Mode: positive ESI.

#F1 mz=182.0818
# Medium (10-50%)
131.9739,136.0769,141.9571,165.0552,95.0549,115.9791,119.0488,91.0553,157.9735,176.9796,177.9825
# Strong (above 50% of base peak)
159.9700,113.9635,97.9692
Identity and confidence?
Ion formula probably C9H12NO3+. Some main peaks are unassigned, so the spectrum may be mixed. Retention time: 38 s.

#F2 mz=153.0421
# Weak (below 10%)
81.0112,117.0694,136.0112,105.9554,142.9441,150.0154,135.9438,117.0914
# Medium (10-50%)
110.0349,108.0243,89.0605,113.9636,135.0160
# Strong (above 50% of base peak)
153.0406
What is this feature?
Small ions: 110.0349 C4H4N3O+. Formula: undetermined. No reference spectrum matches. Retention time: 40 s.

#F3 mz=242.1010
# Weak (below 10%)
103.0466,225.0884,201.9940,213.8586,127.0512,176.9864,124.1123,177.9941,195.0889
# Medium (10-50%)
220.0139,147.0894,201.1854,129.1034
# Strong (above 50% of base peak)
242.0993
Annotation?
Ion formula probably C9H17NNaO5+. This ion alone may not settle the call. Retention time: 42 s.

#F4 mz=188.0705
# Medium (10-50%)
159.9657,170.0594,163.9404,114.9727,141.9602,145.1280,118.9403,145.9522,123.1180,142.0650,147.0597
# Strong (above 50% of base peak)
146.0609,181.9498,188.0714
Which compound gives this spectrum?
Composition C11H10NO2+; not identified further. Some main peaks are unassigned, so the spectrum may be mixed. Retention time: 70 s.

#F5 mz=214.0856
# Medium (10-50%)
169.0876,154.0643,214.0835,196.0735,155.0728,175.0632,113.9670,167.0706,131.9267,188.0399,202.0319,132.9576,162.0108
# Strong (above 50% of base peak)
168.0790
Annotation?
Ion formula probably C13H12NO2+. This spectrum alone may not be enough to confirm it. Retention time: 134 s.

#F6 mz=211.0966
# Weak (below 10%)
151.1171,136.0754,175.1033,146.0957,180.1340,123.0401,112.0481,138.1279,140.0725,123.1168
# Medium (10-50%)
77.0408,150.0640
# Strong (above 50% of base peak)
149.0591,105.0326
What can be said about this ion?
Ion formula probably C11H15O4+. This ion alone may not settle the call. Retention time: 166 s.
Assigned peaks: m/z 149.0591 C9H9O2+ loss of C2H6O2; m/z 123.1168 C9H15+ loss of C2O4; m/z 105.0326 C7H5O+

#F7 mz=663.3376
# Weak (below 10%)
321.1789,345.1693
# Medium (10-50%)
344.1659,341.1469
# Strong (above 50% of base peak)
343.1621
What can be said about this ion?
Ion formula probably C34H48N4NaO8+. Retention time: 169 s.
Assigned peaks: m/z 341.1469 C17H22N2NaO4+

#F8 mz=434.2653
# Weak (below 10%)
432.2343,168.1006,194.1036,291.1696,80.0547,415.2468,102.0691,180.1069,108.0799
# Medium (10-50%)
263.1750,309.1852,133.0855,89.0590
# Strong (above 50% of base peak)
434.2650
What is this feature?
Ion C23H36N3O5+, likely [M+H]+ of C23H35N3O5; structure open. Retention time: 173 s.

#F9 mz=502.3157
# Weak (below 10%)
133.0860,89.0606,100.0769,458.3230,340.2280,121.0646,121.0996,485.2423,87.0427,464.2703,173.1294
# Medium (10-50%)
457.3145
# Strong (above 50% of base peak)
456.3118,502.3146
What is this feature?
Ion C29H44NO6+, likely [M+H]+ of C29H43NO6; structure open. Retention time: 178 s.
Assigned peaks: m/z 502.3146 C29H44NO6+ precursor; m/z 456.3118 C28H42NO4+ loss of CH2O2

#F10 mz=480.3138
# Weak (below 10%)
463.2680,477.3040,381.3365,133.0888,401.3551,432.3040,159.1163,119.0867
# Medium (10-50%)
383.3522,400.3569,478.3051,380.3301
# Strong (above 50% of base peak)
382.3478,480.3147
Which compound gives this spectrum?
Ion C27H46NO4S+, likely [M+H]+ of C27H45NO4S; structure open. Likely class: Steroids and steroid derivatives. Retention time: 180 s.
Assigned peaks: m/z 480.3147 C27H46NO4S+ precursor; m/z 400.3569 C27H46NO+ loss of SO3; m/z 382.3478 C27H44N+ loss of H2O4S; m/z 381.3365 C24H45O3+ loss of C3HNOS; m/z 380.3301 C27H42N+ loss of H4O4S

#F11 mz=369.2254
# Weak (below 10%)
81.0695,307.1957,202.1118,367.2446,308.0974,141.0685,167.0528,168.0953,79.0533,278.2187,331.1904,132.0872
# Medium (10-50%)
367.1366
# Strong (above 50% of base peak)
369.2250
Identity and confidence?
Ion formula probably C18H34NaO6+. This ion alone may not settle the call. Retention time: 185 s.

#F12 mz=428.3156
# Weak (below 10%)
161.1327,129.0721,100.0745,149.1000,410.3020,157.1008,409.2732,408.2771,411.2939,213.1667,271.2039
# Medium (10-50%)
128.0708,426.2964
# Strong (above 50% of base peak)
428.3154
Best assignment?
Ion formula probably C27H42NO3+. Retention time: 195 s.

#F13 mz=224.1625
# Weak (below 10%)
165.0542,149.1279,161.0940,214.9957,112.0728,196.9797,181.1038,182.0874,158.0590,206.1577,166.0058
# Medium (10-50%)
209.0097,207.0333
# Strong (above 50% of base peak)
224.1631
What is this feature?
Composition C11H23NNaO2+; not identified further. This ion alone may not settle the call. Retention time: 197 s.

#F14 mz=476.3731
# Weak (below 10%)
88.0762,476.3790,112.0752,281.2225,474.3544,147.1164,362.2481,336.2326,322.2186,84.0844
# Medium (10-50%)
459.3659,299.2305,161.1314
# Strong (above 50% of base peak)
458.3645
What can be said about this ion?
Composition C29H50NO4+; not identified further. Retention time: 198 s.

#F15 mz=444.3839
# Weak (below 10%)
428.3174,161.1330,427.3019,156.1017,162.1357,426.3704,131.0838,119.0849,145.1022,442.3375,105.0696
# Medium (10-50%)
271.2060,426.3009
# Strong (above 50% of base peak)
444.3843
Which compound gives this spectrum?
Ion formula probably C29H50NO2+. Retention time: 200 s.

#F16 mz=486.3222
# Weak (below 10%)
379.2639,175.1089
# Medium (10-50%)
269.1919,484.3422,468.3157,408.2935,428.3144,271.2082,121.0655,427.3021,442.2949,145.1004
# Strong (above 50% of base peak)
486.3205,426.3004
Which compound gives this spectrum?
Composition C29H44NO5+; not identified further. Retention time: 202 s.

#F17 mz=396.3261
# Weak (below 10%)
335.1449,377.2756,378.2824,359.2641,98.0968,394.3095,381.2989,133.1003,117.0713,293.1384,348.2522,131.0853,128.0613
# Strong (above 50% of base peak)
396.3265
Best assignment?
Small ions: 131.0853 C10H11+, 98.0968 C6H12N+. Formula: undetermined. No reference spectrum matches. Retention time: 210 s.

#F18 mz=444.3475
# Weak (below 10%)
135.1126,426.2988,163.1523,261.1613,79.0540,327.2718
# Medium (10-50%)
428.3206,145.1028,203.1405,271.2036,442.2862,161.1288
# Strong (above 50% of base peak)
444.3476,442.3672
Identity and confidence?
Ion formula probably C28H46NO3+. Retention time: 210 s.

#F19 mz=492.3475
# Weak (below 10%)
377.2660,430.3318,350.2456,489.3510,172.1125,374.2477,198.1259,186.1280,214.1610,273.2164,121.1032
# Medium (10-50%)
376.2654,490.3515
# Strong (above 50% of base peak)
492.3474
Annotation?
Small ions: 172.1125 C12H14N+. Formula: undetermined. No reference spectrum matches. Retention time: 211 s.

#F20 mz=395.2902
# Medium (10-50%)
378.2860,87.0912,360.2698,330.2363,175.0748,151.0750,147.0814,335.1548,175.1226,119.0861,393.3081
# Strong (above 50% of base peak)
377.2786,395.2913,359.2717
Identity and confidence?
Ion formula probably C22H39N2O4+. Retention time: 212 s.
Assigned peaks: m/z 395.2913 C22H39N2O4+ precursor; m/z 377.2786 C22H37N2O3+ loss of H2O; m/z 175.1226 C11H15N2+; m/z 175.0748 C11H11O2+; m/z 151.0750 C9H11O2+; m/z 119.0861 C9H11+; m/z 87.0912 C4H11N2+

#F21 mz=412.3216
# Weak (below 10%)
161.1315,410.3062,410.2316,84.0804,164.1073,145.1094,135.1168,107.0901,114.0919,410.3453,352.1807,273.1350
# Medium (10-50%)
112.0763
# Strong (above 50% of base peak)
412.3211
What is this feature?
Composition C27H42NO2+; not identified further. Retention time: 213 s.

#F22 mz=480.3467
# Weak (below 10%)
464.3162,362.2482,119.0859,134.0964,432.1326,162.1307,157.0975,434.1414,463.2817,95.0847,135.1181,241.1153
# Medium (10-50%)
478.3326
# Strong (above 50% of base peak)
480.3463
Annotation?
Small ions: 157.0975 C7H13N2O2+, 134.0964 C9H12N+, 119.0859 C9H11+. Ranked ion formulas (unconfirmed): C31H46NO3+ (score 0.23, explains 39%). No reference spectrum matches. Retention time: 216 s.

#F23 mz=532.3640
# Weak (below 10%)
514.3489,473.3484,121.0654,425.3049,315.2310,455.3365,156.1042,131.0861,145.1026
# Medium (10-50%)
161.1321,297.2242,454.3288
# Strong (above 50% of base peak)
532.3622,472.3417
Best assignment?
Neutral losses: C2H4O2 to 472.3417. Small ions: 161.1321 C12H17+, 131.0861 C10H11+. Formula: undetermined. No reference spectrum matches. Retention time: 220 s.

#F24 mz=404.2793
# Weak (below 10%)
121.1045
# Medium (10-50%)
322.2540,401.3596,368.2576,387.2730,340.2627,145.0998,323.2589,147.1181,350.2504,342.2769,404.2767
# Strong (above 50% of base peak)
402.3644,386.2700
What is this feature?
Ion C24H38NO4+, likely [M+H]+ of C24H37NO4; structure open. Retention time: 222 s.

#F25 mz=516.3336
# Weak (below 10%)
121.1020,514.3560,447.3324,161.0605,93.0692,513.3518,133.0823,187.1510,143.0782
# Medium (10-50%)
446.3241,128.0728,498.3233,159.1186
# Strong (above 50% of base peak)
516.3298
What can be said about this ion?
Neutral losses: H2O to 498.3233. Formula: undetermined. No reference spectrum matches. Retention time: 225 s.

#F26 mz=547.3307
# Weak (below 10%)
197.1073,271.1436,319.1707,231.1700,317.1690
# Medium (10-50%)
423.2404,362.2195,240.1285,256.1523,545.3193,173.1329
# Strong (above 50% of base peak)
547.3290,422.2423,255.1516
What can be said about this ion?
Ion formula probably C32H43N4O4+. This scan alone may not settle the call. Retention time: 225 s.
Assigned peaks: m/z 547.3290 C32H43N4O4+ precursor; m/z 422.2423 C25H32N3O3+; m/z 362.2195 C20H30N2O4+•; m/z 271.1436 C16H19N2O2+; m/z 231.1700 C11H23N2O3+; m/z 197.1073 C13H13N2+; m/z 173.1329 C13H17+

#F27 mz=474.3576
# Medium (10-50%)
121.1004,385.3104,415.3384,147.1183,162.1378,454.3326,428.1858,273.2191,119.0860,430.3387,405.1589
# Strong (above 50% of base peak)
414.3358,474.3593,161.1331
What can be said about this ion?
Composition C29H48NO4+; not identified further. Retention time: 226 s.

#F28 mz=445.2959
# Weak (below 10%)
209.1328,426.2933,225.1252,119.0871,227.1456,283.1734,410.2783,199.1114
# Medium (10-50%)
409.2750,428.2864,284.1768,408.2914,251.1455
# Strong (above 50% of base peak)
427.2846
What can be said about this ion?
Ion formula probably C27H41O5+. Retention time: 229 s.
Assigned peaks: m/z 427.2846 C27H39O4+ loss of H2O; m/z 409.2750 C27H37O3+ loss of 2 H2O; m/z 284.1768 C19H24O2+•; m/z 209.1328 C16H17+; m/z 199.1114 C14H15O+

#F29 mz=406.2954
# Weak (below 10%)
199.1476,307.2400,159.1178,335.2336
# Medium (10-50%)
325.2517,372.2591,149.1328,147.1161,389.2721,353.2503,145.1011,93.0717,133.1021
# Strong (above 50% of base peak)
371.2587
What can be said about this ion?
Ion C24H40NO4+, likely [M+NH4]+ of C24H36O4; structure open. Likely class: Steroids and steroid derivatives. Retention time: 234 s.
Assigned peaks: m/z 371.2587 C24H35O3+ loss of H2O + NH3; m/z 325.2517 C23H33O+ loss of CH7NO3; m/z 199.1476 C15H19+; m/z 149.1328 C11H17+; m/z 147.1161 C11H15+; m/z 145.1011 C11H13+; m/z 133.1021 C10H13+
Structure candidates for C24H36O4 [M+NH4]+, most likely first: 3,12-Diketocholanic acid, CC(CCC(=O)O)C1CCC2C3CCC4CC(=O)CCC4(C)C3CC(=O)C12C 0.27; 3,6-Diketocholanic acid, CC(CCC(=O)O)C1CCC2C3CC(=O)C4CC(=O)CCC4(C)C3CCC12C 0.04; 3,7-Diketocholanic acid, CC(CCC(=O)O)C1CCC2C3C(=O)CC4CC(=O)CCC4(C)C3CCC12C 0.03; something else 0.66

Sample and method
Source: Homo sapiens
Acquired on: maXis
Study design: Human fecal swab extracts from a citizen-science cohort were profiled by untargeted LC-MS/MS to explore the stool metabolome. Samples were chosen to contrast antibiotic use history and the number of different plants eaten per week. Swab and solvent blanks were run alongside the samples.
Extract: 90% ethanol
Material: feces (swab extract)
Project: AMG 500 09202016
MassIVE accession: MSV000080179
